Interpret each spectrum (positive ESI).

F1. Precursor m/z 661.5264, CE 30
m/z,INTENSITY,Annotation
57.071,11,C4H9+
67.055,8,C5H7+
81.071,10,C6H9+
95.086,10,C7H11+
178.211,10,
264.269,69,C18H34N+
280.264,25,C18H34NO+
502.498,100,C34H64NO+
520.510,58,C34H66NO2+
522.471,11,
636.741,10,
Which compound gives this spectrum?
Likely the lipid PE-Cer 34:1;O2 (C36H73N2O6P, [M+H]+). Confidence 0.80. Eluted at 163 s.

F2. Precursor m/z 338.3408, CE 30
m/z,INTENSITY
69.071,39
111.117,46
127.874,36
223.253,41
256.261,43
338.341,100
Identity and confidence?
Tentative composition C22H44NO+. Possibly formed in the source. Eluted at 163 s.

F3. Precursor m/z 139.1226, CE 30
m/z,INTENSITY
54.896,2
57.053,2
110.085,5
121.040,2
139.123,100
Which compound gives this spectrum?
Likely formula C8H14N2 ([M+H]+, ion C8H15N2+). Eluted at 164 s.

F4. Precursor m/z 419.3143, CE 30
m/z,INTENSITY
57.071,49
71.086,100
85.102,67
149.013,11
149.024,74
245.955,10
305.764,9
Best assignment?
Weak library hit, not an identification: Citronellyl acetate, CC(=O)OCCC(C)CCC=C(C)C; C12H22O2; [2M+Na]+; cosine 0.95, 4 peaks. Formula candidates: C26H43O4+ (score 0.89, explains 78%). Assuming C26H43O4+: assigned ions: 149.024 C8H5O3+, 85.102 C6H13+, 71.086 C5H11+, 57.071 C4H9+. Eluted at 166 s.

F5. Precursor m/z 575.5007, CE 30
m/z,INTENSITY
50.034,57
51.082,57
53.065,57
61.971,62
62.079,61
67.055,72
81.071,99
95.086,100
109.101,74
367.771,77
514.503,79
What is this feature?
Tentative composition C37H67O4+. This spectrum alone may not be enough to confirm it. Some main peaks are unassigned, so the spectrum may be mixed. Eluted at 169 s.

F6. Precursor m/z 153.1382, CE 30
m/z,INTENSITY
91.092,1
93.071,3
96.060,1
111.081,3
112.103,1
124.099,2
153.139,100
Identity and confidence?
Ion formula C9H17N2+; adduct and structure open. This scan alone may not settle the call. Eluted at 170 s.

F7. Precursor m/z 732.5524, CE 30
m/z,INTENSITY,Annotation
55.055,5,C4H7+
57.071,15,C4H9+
67.055,9,C5H7+
69.071,14,C5H9+
71.086,12,C5H11+
81.071,16,C6H9+
83.086,16,C6H11+
85.102,9,C6H13+
86.097,6,C5H12N+
95.086,24,C7H11+
97.102,15,C7H13+
109.101,16,C8H13+
111.117,5,C8H15+
121.102,5,C9H13+
123.117,6,C9H15+
135.117,8,C10H15+
184.073,96,C5H15NO4P+
185.077,6,
253.253,4,C17H33O+
265.252,6,
308.295,5,C20H38NO+
591.534,100,
Which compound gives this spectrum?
Ion formula C40H79NO8P+; adduct and structure open. Likely class: Glycerophospholipids. Confidence 1.00. Eluted at 177 s.

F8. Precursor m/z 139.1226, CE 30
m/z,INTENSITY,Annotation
62.939,1,
74.873,1,
83.061,3,C4H7N2+
98.060,1,
109.077,2,C6H9N2+
110.084,5,
139.123,100,C8H15N2+ (precursor)
What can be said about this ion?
Ion formula C8H15N2+; adduct and structure open. Confidence 1.00. Eluted at 178 s.
Possible structures (probability): C4mim, CCCCn1cc[n+](C)c1 as [M]+ (0.20); 5-butan-2-yl-2-methyl-1H-imidazole, CCC(C)c1cnc(C)[nH]1 as [M+H]+ (0.09); 5-butan-2-yl-1-methylimidazole, CCC(C)c1cncn1C as [M+H]+ (0.05); other (0.66)

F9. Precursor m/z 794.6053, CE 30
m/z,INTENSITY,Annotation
81.071,40,C6H9+
83.086,26,C6H11+
93.070,30,C7H9+
95.086,30,C7H11+
121.102,23,C9H13+
179.174,23,
184.073,100,C9H12O4+•
285.940,22,
389.305,87,C25H41O3+
Best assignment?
Tentative composition C46H85NO7P+. Confidence 0.86. Eluted at 186 s.

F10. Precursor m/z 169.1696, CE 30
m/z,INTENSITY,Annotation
57.071,9,C4H9+
69.071,7,C5H9+
71.086,5,C5H11+
72.082,8,C4H10N+
81.070,11,C6H9+
84.081,15,C5H10N+
86.097,35,C5H12N+
100.113,6,C6H14N+
109.065,18,
113.107,7,C6H13N2+
123.081,9,
169.170,100,C10H21N2+ (precursor)
Annotation?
Likely formula C10H20N2 ([M+H]+, ion C10H21N2+). Confidence 0.73. Eluted at 188 s.

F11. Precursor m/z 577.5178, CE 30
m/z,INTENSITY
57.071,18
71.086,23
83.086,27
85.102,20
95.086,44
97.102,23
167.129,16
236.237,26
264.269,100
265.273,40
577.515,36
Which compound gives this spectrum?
Ion formula C37H69O4+; adduct and structure open. This scan alone may not settle the call. Eluted at 190 s.

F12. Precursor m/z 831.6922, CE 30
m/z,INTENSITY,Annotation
86.097,8,C5H12N+
98.083,4,
117.945,4,
129.927,4,
184.073,100,C5H15NO4P+
185.078,6,
291.167,4,
452.007,4,
473.215,4,
556.635,4,
643.609,4,
What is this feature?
Likely formula C47H95N2O7P ([M+H]+, ion C47H96N2O7P+). Confidence 0.74. Eluted at 190 s.

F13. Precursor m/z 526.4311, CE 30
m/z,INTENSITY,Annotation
71.086,24,C5H11+
75.982,24,
80.979,28,
89.060,94,
133.086,100,
169.180,23,
Which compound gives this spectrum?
Tentative composition C27H60NO8+. Confidence 0.59. Eluted at 191 s.
Possible structures for C27H56O8 [M+NH4]+ (probability): CCCCCCCCCCCCCOCCOCCOCCOCCOCCOCCOCCO (0.11); CCCCCCCCOCCOCCOCCOCCOCCOCCOCCOCCCCC (0.03); other (0.86)

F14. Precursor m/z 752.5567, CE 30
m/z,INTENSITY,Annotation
61.982,18,
67.055,29,C5H7+
79.055,28,C6H7+
81.071,45,C6H9+
83.086,19,C6H11+
88.113,49,C5H14N+
95.086,34,C7H11+
102.128,100,C6H16N+
103.131,26,
104.107,27,C5H14NO+
105.071,19,C8H9+
121.102,43,C9H13+
129.054,19,C6H9O3+
133.101,26,C10H13+
294.316,31,C20H40N+
361.274,66,C23H37O3+
What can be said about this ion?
Tentative composition C43H79NO7P+. Likely class: Glycerophospholipids. Confidence 0.53. Eluted at 194 s.

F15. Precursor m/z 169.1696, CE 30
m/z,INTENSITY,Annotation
55.055,3,C4H7+
57.071,10,C4H9+
69.071,8,C5H9+
71.086,6,C5H11+
72.082,6,C4H10N+
80.030,3,
81.070,5,C6H9+
84.082,17,C5H10N+
86.097,37,C5H12N+
88.984,2,
100.112,6,C6H14N+
108.140,3,
109.065,17,
111.045,2,
113.108,3,C6H13N2+
123.081,12,
169.170,100,C10H21N2+ (precursor)
Identity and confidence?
Likely formula C10H20N2 ([M+H]+, ion C10H21N2+). Confidence 0.73. Eluted at 198 s.

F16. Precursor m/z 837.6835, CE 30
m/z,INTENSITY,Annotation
86.097,41,C5H12N+
146.982,42,
177.172,23,
184.073,48,
498.425,28,
654.618,100,C42H81NNaO2+
660.662,25,
778.603,38,
Annotation?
Likely the lipid SM 42:1;O2 (C47H95N2O6P, [M+Na]+). Confidence 0.77. Eluted at 198 s.

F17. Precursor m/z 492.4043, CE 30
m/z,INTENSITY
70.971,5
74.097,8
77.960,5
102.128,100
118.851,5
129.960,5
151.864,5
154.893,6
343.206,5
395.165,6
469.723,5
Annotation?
Tentative composition C30H54NO4+. This scan alone may not settle the call. Confidence 0.78. Eluted at 198 s.

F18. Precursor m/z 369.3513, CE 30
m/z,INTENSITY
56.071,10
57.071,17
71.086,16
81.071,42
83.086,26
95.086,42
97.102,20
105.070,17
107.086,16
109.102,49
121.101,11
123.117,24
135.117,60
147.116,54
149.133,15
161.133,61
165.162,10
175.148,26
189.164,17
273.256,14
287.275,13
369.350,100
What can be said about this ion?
Unassigned. Eluted at 199 s.

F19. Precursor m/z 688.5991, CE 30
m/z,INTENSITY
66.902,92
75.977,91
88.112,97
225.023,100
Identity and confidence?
Tentative composition C42H83KNO3+. Another ion of the same compound would help confirm this. Some main peaks are unassigned, so the spectrum may be mixed. Eluted at 200 s.

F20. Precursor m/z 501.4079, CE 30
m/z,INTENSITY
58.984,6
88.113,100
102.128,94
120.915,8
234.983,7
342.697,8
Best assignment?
Formula candidates: C28H57N2O3S+ (score 0.23, explains 65%). Eluted at 201 s.

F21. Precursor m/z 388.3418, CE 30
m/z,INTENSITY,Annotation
57.071,23,C4H9+ (*CCCC)
70.958,14,
70.988,20,
71.086,37,C5H11+
89.060,16,
101.060,19,C5H9O2+
111.044,48,C6H7O2+
129.054,100,C6H9O3+
147.065,36,C6H11O4+
179.982,16,
218.050,17,
226.795,16,
238.005,15,
276.133,16,
Annotation?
Likely Di(2-ethylhexyl) adipate, CCCCC(CC)COC(=O)CCCCC(=O)OCC(CC)CCCC (C22H42O4, [M+NH4]+). Likely class: Fatty Acyls. Confidence 0.89. Eluted at 204 s.
Possible structures for C22H42O4 [M+NH4]+ (probability): Di(2-ethylhexyl) adipate, CCCCC(CC)COC(=O)CCCCC(=O)OCC(CC)CCCC (0.89); other (0.11)

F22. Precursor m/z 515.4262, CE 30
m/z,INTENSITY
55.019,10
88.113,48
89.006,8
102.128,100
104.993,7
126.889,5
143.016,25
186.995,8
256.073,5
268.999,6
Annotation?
Unassigned. Eluted at 205 s.

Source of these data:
Species: Homo sapiens
Acquired on: Thermo Q Exactive Orbitrap
This injection: material: whole blood; method: reversed-phase C18, positive mode; extract: methanol; clinical group: maple syrup urine disease; disease state: MSUD; sample source: Whole blood
Title: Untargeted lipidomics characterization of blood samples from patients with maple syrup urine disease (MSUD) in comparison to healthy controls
